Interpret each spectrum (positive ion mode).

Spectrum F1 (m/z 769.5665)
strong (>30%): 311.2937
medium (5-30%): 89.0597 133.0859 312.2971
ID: Tentatively CCCCCCCCCCCCCCCCCC(=O)OCCOCCOCCOCCOCCOCCOCCOCCOCCOCCOCCO or a related isomer (C40H80O13, [M+H]+). (p = 0.67). RT 507 s.
Possible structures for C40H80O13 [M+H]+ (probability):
- CCCCCCCCCCCCCCCCCC(=O)OCCOCCOCCOCCOCCOCCOCCOCCOCCOCCOCCO (67%)
- none of these (33%)
Peaks:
- 311.2937 C20H39O2+
- 89.0597 C4H9O2+

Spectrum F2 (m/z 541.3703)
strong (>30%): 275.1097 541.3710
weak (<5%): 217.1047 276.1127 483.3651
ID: [M+Na]+ of C28H54O8; probably CCCCCCCCCCCCCCCCCC(=O)OCCOCCOCCOCCOCC(=O)O or a near isomer. Likely class: Carboxylic acids and derivatives. (p = 0.79). RT 508 s.
Possible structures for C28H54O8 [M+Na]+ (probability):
- CCCCCCCCCCCCCCCCCC(=O)OCCOCCOCCOCCOCC(=O)O (79%)
- none of these (21%)
Peaks:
- 541.3710 precursor
- 483.3651 C26H52NaO6+ (C2H2O2 lost)
- 275.1097 C10H20NaO7+

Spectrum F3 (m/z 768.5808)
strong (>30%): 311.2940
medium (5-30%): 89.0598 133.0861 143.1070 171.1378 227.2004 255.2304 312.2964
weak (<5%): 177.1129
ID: Fragments with one fitting formula: 143.1070 C8H15O2+, 89.0598 C4H9O2+. RT 509 s.

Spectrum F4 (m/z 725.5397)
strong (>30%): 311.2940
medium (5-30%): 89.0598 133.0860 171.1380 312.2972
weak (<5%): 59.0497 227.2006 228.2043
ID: Tentatively CCCCCCCCCCCCCCCCCC(=O)OCCOCCOCCOCCOCCOCCOCCOCCOCCOCCO or a related isomer (C38H76O12, [M+H]+). (p = 0.56). RT 510 s.
Possible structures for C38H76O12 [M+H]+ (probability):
- CCCCCCCCCCCCCCCCCC(=O)OCCOCCOCCOCCOCCOCCOCCOCCOCCOCCO (56%)
- none of these (44%)
Peaks:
- 311.2940 C20H39O2+
- 227.2006 C14H27O2+
- 171.1380 C10H19O2+
- 89.0598 C4H9O2+

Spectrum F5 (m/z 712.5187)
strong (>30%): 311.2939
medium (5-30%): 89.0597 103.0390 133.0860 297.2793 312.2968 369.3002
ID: [M+NH4]+ of C36H70O12; probably CCCCCCCCCCCCCCCCCC(=O)OCCOCCOCCOCCOCCOCCOCCOCCOCC(=O)O or a near isomer. Likely class: Carboxylic acids and derivatives. (p = 0.71). RT 510 s.
Possible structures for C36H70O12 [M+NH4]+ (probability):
- CCCCCCCCCCCCCCCCCC(=O)OCCOCCOCCOCCOCCOCCOCCOCCOCC(=O)O (71%)
- none of these (29%)
Peaks:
- 369.3002 C22H41O4+
- 311.2939 C20H39O2+
- 297.2793 C19H37O2+
- 103.0390 C4H7O3+
- 89.0597 C4H9O2+

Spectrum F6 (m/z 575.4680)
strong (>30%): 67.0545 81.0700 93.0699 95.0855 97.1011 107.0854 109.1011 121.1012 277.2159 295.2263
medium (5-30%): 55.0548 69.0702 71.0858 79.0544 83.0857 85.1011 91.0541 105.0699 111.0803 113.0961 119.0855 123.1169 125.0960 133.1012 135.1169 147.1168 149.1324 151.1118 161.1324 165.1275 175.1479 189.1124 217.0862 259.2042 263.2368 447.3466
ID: Ion formula probably C36H63O5+. RT 512 s.
Peaks:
- 447.3466 C28H47O4+
- 295.2263 C18H31O3+
- 277.2159 C18H29O2+
- 263.2368 C18H31O+
- 259.2042 C18H27O+
- 217.0862 C13H13O3+
- 189.1124 C9H17O4+
- 175.1479 C13H19+
- 165.1275 C11H17O+
- 161.1324 C12H17+
- 151.1118 C10H15O+
- 149.1324 C11H17+
- 147.1168 C11H15+
- 135.1169 C10H15+
- 125.0960 C8H13O+
- 123.1169 C9H15+
- 121.1012 C9H13+
- 119.0855 C9H11+
- 113.0961 C7H13O+
- 111.0803 C7H11O+
- 109.1011 C8H13+
- 107.0854 C8H11+
- 105.0699 C8H9+
- 97.1011 C7H13+
- 95.0855 C7H11+
- 93.0699 C7H9+
- 91.0541 C7H7+
- 85.1011 C6H13+
- 83.0857 C6H11+
- 81.0700 C6H9+
- 79.0544 C6H7+
- 71.0858 C5H11+
- 69.0702 C5H9+
- 67.0545 C5H7+
- 55.0548 C4H7+

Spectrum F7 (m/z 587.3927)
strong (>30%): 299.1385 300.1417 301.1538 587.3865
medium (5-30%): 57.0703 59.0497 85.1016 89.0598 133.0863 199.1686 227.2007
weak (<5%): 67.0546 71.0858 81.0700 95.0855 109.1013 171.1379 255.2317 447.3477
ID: Fragments with one fitting formula: 89.0598 C4H9O2+, 85.1016 C6H13+, 59.0497 C3H7O+, 57.0703 C4H9+. RT 516 s.

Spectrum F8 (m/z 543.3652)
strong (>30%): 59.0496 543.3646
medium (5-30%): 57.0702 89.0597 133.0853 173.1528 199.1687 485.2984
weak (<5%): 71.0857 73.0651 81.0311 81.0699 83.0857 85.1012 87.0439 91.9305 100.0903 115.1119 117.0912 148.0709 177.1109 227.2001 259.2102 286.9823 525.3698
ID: Fragments with one fitting formula: 117.0912 C6H13O2+, 115.1119 C7H15O+, 89.0597 C4H9O2+, 85.1012 C6H13+, 71.0857 C5H11+, 59.0496 C3H7O+, 57.0702 C4H9+. RT 516 s.

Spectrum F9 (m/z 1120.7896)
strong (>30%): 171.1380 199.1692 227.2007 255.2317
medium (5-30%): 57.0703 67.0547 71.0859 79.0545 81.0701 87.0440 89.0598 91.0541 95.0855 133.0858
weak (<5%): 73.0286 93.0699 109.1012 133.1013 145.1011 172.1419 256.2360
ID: Fragments with one fitting formula: 171.1380 C10H19O2+, 95.0855 C7H11+, 91.0541 C7H7+, 89.0598 C4H9O2+, 87.0440 C4H7O2+, 81.0701 C6H9+, 79.0545 C6H7+, 71.0859 C5H11+, 67.0547 C5H7+, 57.0703 C4H9+. RT 516 s.

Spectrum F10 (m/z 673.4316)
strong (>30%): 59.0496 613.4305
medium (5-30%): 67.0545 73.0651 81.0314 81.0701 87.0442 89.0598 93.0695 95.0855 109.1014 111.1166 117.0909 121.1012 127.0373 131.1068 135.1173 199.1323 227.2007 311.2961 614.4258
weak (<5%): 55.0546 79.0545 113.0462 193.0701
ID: Fragments with one fitting formula: 135.1173 C10H15+, 131.1068 C7H15O2+, 121.1012 C9H13+, 111.1166 C8H15+, 109.1014 C8H13+, 95.0855 C7H11+, 93.0695 C7H9+, 89.0598 C4H9O2+, 87.0442 C4H7O2+, 81.0701 C6H9+, 73.0651 C4H9O+, 67.0545 C5H7+, 59.0496 C3H7O+. RT 517 s.

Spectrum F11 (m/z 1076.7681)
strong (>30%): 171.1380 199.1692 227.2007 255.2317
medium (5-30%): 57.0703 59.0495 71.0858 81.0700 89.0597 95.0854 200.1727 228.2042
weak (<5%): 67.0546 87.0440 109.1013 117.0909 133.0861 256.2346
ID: Fragments with one fitting formula: 171.1380 C10H19O2+, 95.0854 C7H11+, 89.0597 C4H9O2+, 81.0700 C6H9+, 71.0858 C5H11+, 59.0495 C3H7O+, 57.0703 C4H9+. RT 518 s.

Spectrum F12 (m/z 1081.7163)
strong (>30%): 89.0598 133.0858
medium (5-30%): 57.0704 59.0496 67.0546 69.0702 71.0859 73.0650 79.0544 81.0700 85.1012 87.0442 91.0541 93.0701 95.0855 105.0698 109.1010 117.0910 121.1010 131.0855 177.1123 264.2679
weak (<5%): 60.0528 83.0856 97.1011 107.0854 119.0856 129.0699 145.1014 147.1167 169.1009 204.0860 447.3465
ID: Fragments with one fitting formula: 131.0855 C10H11+, 121.1010 C9H13+, 117.0910 C6H13O2+, 109.1010 C8H13+, 105.0698 C8H9+, 95.0855 C7H11+, 93.0701 C7H9+, 91.0541 C7H7+, 89.0598 C4H9O2+, 87.0442 C4H7O2+, 85.1012 C6H13+, 81.0700 C6H9+, 79.0544 C6H7+, 73.0650 C4H9O+, 71.0859 C5H11+, 69.0702 C5H9+, 67.0546 C5H7+, 59.0496 C3H7O+, 57.0704 C4H9+. RT 519 s.

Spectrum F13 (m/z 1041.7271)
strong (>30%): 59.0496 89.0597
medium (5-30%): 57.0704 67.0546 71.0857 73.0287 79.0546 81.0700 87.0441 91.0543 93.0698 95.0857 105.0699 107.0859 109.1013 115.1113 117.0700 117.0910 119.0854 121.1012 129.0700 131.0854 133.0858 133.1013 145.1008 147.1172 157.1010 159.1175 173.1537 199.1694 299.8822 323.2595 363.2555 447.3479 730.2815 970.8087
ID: Ion formula probably C52H106NaO18+. Another ion of the same compound would help confirm this. (p = 0.69). RT 520 s.
Peaks:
- 447.3479 C28H47O4+
- 323.2595 C20H35O3+
- 199.1694 C12H23O2+
- 173.1537 C10H21O2+
- 159.1175 C12H15+
- 157.1010 C12H13+
- 147.1172 C11H15+
- 145.1008 C11H13+
- 131.0854 C10H11+
- 129.0700 C10H9+
- 121.1012 C9H13+
- 119.0854 C9H11+
- 117.0910 C6H13O2+
- 117.0700 C9H9+
- 115.1113 C7H15O+
- 109.1013 C8H13+
- 107.0859 C8H11+
- 105.0699 C8H9+
- 95.0857 C7H11+
- 93.0698 C7H9+
- 91.0543 C7H7+
- 89.0597 C4H9O2+
- 87.0441 C4H7O2+
- 81.0700 C6H9+
- 79.0546 C6H7+
- 73.0287 C3H5O2+
- 71.0857 C5H11+
- 67.0546 C5H7+
- 59.0496 C3H7O+
- 57.0704 C4H9+

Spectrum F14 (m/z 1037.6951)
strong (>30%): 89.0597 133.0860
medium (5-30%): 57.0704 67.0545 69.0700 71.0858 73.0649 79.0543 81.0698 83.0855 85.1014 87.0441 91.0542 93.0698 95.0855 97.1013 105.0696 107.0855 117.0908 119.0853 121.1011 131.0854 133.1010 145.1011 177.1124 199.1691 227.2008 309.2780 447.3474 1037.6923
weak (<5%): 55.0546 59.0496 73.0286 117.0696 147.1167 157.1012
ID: Fragments with one fitting formula: 145.1011 C11H13+, 131.0854 C10H11+, 121.1011 C9H13+, 119.0853 C9H11+, 107.0855 C8H11+, 105.0696 C8H9+, 97.1013 C7H13+, 95.0855 C7H11+, 93.0698 C7H9+, 91.0542 C7H7+, 89.0597 C4H9O2+, 87.0441 C4H7O2+, 85.1014 C6H13+, 83.0855 C6H11+, 81.0698 C6H9+, 79.0543 C6H7+, 73.0649 C4H9O+, 71.0858 C5H11+, 69.0700 C5H9+, 67.0545 C5H7+, 57.0704 C4H9+. RT 520 s.

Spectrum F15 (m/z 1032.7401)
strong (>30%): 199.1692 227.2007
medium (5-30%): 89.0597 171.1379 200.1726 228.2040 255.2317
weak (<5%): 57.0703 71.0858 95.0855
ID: Fragments with one fitting formula: 171.1379 C10H19O2+, 89.0597 C4H9O2+. RT 520 s.

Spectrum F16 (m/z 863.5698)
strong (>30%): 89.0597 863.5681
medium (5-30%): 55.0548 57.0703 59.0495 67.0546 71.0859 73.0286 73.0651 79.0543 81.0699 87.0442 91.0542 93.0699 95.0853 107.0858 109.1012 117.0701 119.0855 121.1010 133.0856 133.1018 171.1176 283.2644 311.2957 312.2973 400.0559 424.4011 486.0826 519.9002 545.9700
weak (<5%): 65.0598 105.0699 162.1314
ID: Fragments with one fitting formula: 171.1176 C13H15+, 121.1010 C9H13+, 119.0855 C9H11+, 117.0701 C9H9+, 109.1012 C8H13+, 107.0858 C8H11+, 105.0699 C8H9+, 95.0853 C7H11+, 93.0699 C7H9+, 91.0542 C7H7+, 89.0597 C4H9O2+, 87.0442 C4H7O2+, 81.0699 C6H9+, 79.0543 C6H7+, 73.0651 C4H9O+, 73.0286 C3H5O2+, 71.0859 C5H11+, 67.0546 C5H7+, 59.0495 C3H7O+, 57.0703 C4H9+, 55.0548 C4H7+. RT 520 s.

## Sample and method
Species: Homo sapiens
Acquired on: Q Exactive
Study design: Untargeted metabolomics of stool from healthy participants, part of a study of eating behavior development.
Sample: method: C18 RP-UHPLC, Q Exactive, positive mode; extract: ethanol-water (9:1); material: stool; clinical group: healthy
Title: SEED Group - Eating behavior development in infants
